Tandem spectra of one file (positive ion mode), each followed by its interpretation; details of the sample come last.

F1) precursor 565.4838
[95.084 <20>[C7H11+] 133.100 <26>[C10H13+] 145.098 <24> 149.133 <21>[C11H17+] 173.134 <22>[C13H17+] 195.117 <29>[C15H15+] 311.259 <100>[C19H35O3+] 312.261 <23> 547.470 <38>[C35H63O4+ (H2O lost)] 565.480 <25>[C35H65O5+ (precursor)]]
Result: Tentative composition C35H65O5+. It comes off at 12.0 min.

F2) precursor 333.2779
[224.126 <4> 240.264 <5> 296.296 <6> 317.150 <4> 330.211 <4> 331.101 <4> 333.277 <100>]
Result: Ion formula C20H38NaO2+; adduct and structure open. This ion alone may not settle the call. It comes off at 12.1 min.

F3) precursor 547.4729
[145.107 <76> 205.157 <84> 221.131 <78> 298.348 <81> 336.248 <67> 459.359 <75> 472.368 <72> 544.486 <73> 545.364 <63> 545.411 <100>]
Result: Tentative composition C35H63O4+. This ion alone may not settle the call. Much of the strong signal is not assigned to this ion. It comes off at 12.8 min.

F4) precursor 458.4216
[404.387 <8>[C27H50NO+ (3 H2O lost)] 419.342 <9> 440.410 <100>[C27H54NO3+ (H2O lost)] 441.414 <41> 442.415 <12> 455.316 <33> 455.444 <27> 456.319 <18> 456.462 <9> 458.421 <24>[C27H56NO4+ (precursor)]]
Result: Tentative composition C27H56NO4+. It comes off at 12.3 min.

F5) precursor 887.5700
[549.251 <24>[C33H33N4O4+] 550.255 <25>[C35H36NO5+] 551.232 <26>[C32H31N4O5+] 593.273 <23>[C35H37N4O5+] 594.276 <19> 609.272 <92>[C35H37N4O6+] 610.275 <44> 611.264 <40> 885.573 <33> 887.567 <100>[C55H75N4O6+ (precursor)]]
Result: Tentative composition C55H75N4O6+. It comes off at 13.0 min.
Structure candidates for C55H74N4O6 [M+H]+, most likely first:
  Bacteriochlorophyll B, CC=C1c2cc3[nH]c4c(c3C)C(=O)C(C(=O)OC)c4c3nc(cc4[nH]c(cc(n2)C1C)c(C(C)=O)c4C)C(C)C3CCC(=O)OCC=C(C)CCCC(C)CCCC(C)CCCC(C)C: 0.19
  C=Cc1c2[nH]c(c1C)C=C1NC(=C3c4[nH]c(c(C)c4C(=O)C3C(=O)OC)C=c3[nH]c(c(C=O)c3CC)=C2)C(CCC(=O)OCC=C(C)CCCC(C)CCCC(C)CCCC(C)C)C1C: 0.04
  C=Cc1c(=CO)c2cc3nc(c4c5nc(cc6[nH]c(cc1[nH]2)c(C)c6CC)=C(C)C5=C(O)C4C(=O)OC)C(CCC(=O)OCC=C(C)CCCC(C)CCCC(C)CCCC(C)C)C3C: 0.03
  not listed: 0.74

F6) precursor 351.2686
[105.069 <35>[C8H9+] 145.102 <27>[C11H13+] 147.116 <34>[C11H15+] 157.100 <56>[C12H13+] 161.095 <55>[C11H13O+] 171.117 <37>[C13H15+] 177.163 <29>[C13H21+] 185.133 <27>[C14H17+] 209.133 <31>[C16H17+] 351.267 <100>[C25H35O+ (precursor)]]
Result: Tentative composition C25H35O+. It comes off at 11.4 min.

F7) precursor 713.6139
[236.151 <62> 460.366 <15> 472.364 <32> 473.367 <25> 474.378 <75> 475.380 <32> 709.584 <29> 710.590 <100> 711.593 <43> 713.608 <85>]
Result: Tentative composition C42H82NO7+. The selected precursor is its M+1 isotope peak. It comes off at 12.9 min.

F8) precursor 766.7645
[321.315 <34>[C22H41O+] 338.342 <100>[C22H44NO+] 339.345 <45> 375.398 <21>[C27H51+] 393.411 <40>[C27H53O+] 411.418 <35>[C27H55O2+] 412.421 <14> 429.433 <25>[C27H57O3+] 763.456 <23> 764.470 <16>]
Result: Tentative composition C49H100NO4+. It comes off at 11.6 min.

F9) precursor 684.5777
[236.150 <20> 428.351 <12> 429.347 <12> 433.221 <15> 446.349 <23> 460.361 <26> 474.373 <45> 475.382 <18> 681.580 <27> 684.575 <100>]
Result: Tentative composition C40H78NO7+. It comes off at 10.5 min.

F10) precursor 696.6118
[236.150 <13>[C10H22NO5+] 380.318 <14>[C23H42NO3+] 458.386 <47>[C26H52NO5+] 459.391 <12> 460.398 <31>[C26H54NO5+] 472.362 <13>[C26H50NO6+] 693.522 <16> 693.615 <32> 694.616 <29> 696.612 <100>[C42H82NO6+ (precursor)]]
Result: Tentative composition C42H82NO6+. This scan alone may not settle the call. It comes off at 13.4 min.

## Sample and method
Sample origin: Cyanobacteria
Mass spectrometer: maXis
Preparation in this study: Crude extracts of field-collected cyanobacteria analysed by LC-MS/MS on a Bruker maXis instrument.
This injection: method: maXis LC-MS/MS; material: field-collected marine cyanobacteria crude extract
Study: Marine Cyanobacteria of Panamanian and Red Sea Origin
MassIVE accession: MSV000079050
